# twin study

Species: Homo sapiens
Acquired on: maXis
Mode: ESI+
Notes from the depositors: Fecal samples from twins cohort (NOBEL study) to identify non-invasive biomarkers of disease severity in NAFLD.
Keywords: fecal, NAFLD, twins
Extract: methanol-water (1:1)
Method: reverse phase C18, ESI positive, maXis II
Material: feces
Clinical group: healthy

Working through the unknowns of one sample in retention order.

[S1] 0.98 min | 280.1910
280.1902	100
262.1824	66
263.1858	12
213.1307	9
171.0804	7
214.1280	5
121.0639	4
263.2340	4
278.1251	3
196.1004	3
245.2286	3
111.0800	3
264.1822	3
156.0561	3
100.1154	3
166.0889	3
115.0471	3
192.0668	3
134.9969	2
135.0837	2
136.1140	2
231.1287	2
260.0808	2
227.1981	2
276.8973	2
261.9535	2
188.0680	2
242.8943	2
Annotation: The ion is C16H26NO3+.

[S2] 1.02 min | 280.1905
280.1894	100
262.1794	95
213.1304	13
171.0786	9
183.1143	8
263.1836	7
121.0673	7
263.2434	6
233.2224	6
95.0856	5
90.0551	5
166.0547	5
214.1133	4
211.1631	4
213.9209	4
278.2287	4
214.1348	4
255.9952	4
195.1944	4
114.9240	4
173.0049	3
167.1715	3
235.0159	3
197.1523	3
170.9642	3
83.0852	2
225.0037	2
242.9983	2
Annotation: Ion C16H26NO3+, likely [M+H]+ of C16H25NO3; structure open. (p = 0.78).
Assigned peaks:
- m/z 280.1894 C16H26NO3+ precursor
- m/z 262.1794 C16H24NO2+
- m/z 95.0856 C7H11+
- m/z 90.0551 C3H8NO2+

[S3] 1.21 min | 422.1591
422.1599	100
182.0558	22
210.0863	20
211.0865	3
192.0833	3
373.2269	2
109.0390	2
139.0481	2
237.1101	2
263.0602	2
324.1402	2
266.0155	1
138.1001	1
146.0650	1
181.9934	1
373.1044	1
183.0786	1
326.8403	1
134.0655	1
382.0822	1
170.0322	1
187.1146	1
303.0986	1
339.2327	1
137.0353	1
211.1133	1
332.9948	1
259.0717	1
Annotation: Ion C19H25ClN5O4+, likely [M+H]+ of C19H24ClN5O4; structure open. A better scan would help confirm this. (p = 0.77).
Chance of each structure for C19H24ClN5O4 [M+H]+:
- 0.36 O=c1n(CCCN2CCN(c3ccc(O)c(Cl)c3)CC2)nc2n1C=CC(O)C2O
- 0.64 not listed
Assigned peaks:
- m/z 422.1599 C19H25ClN5O4+ precursor
- m/z 373.1044 C18H18ClN4O3+
- m/z 303.0986 C15H16ClN4O+
- m/z 210.0863 C9H12N3O3+
- m/z 182.0558 C7H8N3O3+
- m/z 170.0322 C3H9ClN3O3+
- m/z 137.0353 C5H10ClO2+
- m/z 109.0390 C5H5N2O+

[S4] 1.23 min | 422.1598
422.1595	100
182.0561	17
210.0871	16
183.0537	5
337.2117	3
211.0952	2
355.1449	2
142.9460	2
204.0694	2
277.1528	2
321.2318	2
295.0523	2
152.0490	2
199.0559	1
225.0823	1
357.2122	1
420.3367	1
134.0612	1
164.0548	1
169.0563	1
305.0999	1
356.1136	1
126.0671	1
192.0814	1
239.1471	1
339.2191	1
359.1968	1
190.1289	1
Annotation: Ion C19H25ClN5O4+, likely [M+H]+ of C19H24ClN5O4; structure open. A better scan would help confirm this. (p = 0.75).
Chance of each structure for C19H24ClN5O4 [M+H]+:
- 0.36 O=c1n(CCCN2CCN(c3ccc(O)c(Cl)c3)CC2)nc2n1C=CC(O)C2O
- 0.64 not listed
Assigned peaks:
- m/z 422.1595 C19H25ClN5O4+ precursor
- m/z 305.0999 C11H18ClN4O4+
- m/z 277.1528 C15H21N2O3+
- m/z 204.0694 C13H13Cl+•
- m/z 190.1289 C6H16N5O2+
- m/z 183.0537 C11H7N2O+
- m/z 152.0490 C11H6N+

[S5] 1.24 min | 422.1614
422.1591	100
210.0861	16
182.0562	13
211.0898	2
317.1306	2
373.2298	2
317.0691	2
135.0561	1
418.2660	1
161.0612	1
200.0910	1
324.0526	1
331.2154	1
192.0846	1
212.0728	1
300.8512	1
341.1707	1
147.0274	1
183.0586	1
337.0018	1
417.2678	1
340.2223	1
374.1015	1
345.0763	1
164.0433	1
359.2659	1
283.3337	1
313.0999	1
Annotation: Ion formula probably C19H25ClN5O4+. A better scan would help confirm this. (p = 0.66).
Chance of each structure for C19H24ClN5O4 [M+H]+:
- 0.31 O=c1n(CCCN2CCN(c3ccc(O)c(Cl)c3)CC2)nc2n1C=CC(O)C2O
- 0.69 not listed
Assigned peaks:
- m/z 422.1591 C19H25ClN5O4+ precursor
- m/z 317.0691 C16H14ClN2O3+
- m/z 210.0861 C9H12N3O3+
- m/z 135.0561 C6H12ClO+

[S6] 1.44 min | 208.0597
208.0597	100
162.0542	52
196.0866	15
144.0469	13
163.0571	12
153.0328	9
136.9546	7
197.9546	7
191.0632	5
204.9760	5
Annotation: The ion is C10H10NO4+. A better scan would help confirm this.

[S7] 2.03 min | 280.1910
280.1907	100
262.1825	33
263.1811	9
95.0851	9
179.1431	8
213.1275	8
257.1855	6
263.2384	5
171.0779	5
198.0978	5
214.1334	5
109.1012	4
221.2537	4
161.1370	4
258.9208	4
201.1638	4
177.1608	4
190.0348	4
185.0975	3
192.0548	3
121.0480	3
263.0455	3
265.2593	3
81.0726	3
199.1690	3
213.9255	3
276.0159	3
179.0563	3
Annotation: Ion formula probably C16H26NO3+.

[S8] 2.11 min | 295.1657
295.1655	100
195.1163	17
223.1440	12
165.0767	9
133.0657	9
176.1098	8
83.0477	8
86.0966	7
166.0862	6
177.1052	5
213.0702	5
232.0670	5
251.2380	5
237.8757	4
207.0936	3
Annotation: The ion is C15H23N2O4+. A better scan would help confirm this.

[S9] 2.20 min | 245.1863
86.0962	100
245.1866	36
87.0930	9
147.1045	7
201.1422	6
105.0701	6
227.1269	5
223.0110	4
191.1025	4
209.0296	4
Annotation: Ion C12H25N2O3+, likely [M+H]+ of C12H24N2O3; structure open. A better scan would help confirm this. (p = 0.83).
Chance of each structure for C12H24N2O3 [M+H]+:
- 0.07 Leucylleucine, CC(C)CC(N)C(=O)NC(CC(C)C)C(=O)O
- 0.07 H-Leu-Ile-OH, CCC(C)C(NC(=O)C(N)CC(C)C)C(=O)O
- 0.04 H-Ile-Leu-OH, CCC(C)C(N)C(=O)NC(CC(C)C)C(=O)O
- 0.82 not listed
Assigned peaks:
- m/z 245.1866 C12H25N2O3+ precursor
- m/z 105.0701 C8H9+
- m/z 86.0962 C5H12N+

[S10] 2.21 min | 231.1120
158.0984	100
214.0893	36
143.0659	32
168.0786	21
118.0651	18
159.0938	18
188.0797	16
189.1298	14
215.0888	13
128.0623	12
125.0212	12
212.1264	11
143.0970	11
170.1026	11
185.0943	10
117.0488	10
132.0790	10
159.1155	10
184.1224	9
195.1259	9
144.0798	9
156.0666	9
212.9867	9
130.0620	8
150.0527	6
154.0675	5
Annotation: The ion is C13H15N2O2+. Some main peaks are unassigned, so the spectrum may be mixed.

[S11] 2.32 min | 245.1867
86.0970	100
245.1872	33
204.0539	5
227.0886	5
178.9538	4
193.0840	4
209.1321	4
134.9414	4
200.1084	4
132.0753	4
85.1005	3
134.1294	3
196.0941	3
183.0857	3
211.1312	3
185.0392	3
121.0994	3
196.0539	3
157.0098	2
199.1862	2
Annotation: Ion C12H25N2O3+, likely [M+H]+ of C12H24N2O3; structure open. A better scan would help confirm this. (p = 0.83).
Chance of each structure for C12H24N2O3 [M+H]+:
- 0.09 Leucylleucine, CC(C)CC(N)C(=O)NC(CC(C)C)C(=O)O
- 0.06 H-Leu-Ile-OH, CCC(C)C(NC(=O)C(N)CC(C)C)C(=O)O
- 0.03 H-Ile-Leu-OH, CCC(C)C(N)C(=O)NC(CC(C)C)C(=O)O
- 0.82 not listed
Assigned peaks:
- m/z 245.1872 C12H25N2O3+ precursor
- m/z 86.0970 C5H12N+

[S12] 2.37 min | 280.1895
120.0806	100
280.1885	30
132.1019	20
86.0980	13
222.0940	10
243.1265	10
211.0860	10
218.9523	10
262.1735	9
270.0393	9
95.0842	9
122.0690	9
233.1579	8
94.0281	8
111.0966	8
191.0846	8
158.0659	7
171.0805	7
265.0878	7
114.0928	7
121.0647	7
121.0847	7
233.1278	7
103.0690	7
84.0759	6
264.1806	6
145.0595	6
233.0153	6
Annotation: Ion formula probably C16H26NO3+. (p = 0.55).
Assigned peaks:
- m/z 280.1885 C16H26NO3+ precursor
- m/z 132.1019 C6H14NO2+
- m/z 121.0647 C8H9O+
- m/z 120.0806 C8H10N+
- m/z 95.0842 C7H11+
- m/z 94.0281 C5H4NO+

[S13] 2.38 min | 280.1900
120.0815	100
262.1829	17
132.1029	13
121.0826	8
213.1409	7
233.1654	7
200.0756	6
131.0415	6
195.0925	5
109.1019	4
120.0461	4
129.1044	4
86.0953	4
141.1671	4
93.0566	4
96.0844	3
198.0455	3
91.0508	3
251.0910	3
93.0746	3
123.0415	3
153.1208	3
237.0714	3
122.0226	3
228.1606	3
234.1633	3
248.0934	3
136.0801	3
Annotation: The ion is C16H26NO3+. A better scan would help confirm this.

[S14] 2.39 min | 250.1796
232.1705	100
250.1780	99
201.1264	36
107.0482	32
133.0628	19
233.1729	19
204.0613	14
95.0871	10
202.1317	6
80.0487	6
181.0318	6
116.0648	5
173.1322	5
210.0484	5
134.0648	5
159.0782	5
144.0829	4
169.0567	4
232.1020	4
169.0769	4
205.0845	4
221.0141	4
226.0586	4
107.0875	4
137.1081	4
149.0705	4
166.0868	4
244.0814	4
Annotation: The ion is C15H24NO2+. A better scan would help confirm this.

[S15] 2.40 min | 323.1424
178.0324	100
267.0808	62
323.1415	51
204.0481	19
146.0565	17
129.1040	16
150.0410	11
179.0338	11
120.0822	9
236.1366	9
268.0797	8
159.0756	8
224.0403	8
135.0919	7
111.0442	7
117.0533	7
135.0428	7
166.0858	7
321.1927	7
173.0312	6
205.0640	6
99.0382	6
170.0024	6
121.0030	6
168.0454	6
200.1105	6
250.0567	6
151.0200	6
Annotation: Ion C16H23N2O3S+, likely [M+H]+ of C16H22N2O3S; structure open. A better scan would help confirm this. (p = 0.74).
Assigned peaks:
- m/z 323.1415 C16H23N2O3S+ precursor
- m/z 205.0640 C7H13N2O3S+
- m/z 204.0481 C11H10NOS+
- m/z 200.1105 C10H18NOS+
- m/z 178.0324 C9H8NOS+
- m/z 166.0858 C9H12NO2+
- m/z 159.0756 C6H11N2O3+
- m/z 151.0200 C8H7OS+
- m/z 150.0410 C7H6N2O2+•
- m/z 135.0919 C8H11N2+
- m/z 135.0428 C8H7O2+
- m/z 117.0533 C5H9O3+
- m/z 111.0442 C6H7O2+

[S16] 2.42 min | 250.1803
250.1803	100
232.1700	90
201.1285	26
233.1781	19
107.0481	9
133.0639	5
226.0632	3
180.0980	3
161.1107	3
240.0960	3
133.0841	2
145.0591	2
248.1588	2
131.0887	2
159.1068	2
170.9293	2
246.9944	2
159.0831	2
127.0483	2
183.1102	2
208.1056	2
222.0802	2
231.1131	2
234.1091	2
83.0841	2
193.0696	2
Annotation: The ion is C15H24NO2+. A better scan would help confirm this. (p = 0.96).
Assigned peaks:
- m/z 250.1803 C15H24NO2+ precursor
- m/z 232.1700 C15H22NO+
- m/z 133.0639 C9H9O+
- m/z 107.0481 C7H7O+

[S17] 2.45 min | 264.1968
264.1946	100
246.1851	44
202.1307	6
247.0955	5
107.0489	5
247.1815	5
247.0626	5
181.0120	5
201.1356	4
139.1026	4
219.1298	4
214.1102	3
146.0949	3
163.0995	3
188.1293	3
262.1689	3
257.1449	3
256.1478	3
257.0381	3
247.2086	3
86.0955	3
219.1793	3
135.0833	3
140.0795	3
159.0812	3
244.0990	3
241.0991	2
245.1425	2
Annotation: Ion C16H26NO2+, likely [M+H]+ of C16H25NO2; structure open. (p = 0.84).
Chance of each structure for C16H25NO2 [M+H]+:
- 0.33 Tramadol, COc1cccc(C2(O)CCCCC2CN(C)C)c1
- 0.67 not listed
Assigned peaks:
- m/z 264.1946 C16H26NO2+ precursor
- m/z 246.1851 C16H24NO+
- m/z 146.0949 C10H12N+
- m/z 107.0489 C7H7O+
- m/z 86.0955 C5H12N+

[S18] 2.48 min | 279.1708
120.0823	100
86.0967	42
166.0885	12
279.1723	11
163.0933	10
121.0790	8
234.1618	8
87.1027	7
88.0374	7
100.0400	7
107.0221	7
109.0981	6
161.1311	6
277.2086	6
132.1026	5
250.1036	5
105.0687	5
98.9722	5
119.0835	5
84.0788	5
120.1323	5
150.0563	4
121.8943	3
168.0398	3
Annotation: The ion is C15H23N2O3+. A better scan would help confirm this. Some main peaks are unassigned, so the spectrum may be mixed.

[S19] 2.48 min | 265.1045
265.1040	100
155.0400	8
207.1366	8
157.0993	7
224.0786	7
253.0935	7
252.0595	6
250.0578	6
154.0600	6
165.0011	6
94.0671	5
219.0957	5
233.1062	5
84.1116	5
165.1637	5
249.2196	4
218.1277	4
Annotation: The ion is C12H18NaO5+. This ion alone may not settle the call.
